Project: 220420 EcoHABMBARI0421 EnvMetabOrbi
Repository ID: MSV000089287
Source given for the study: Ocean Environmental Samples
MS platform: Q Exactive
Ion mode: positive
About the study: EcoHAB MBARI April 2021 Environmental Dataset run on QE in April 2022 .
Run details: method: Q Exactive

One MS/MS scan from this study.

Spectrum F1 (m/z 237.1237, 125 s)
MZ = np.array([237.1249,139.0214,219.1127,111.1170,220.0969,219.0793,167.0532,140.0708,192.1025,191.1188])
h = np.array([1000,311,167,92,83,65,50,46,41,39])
assignment = ["C12H17N2O3+ (precursor)","","C12H15N2O2+ loss of H2O","C8H15+","C12H14NO3+ loss of NH3","","","C7H10NO2+ loss of C5H7NO","C11H14NO2+ loss of CH3NO","C11H15N2O+ loss of CH2O2"]
Annotation?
Ion C12H17N2O3+, likely [M+H]+ of C12H16N2O3; structure open. Confidence 0.71.
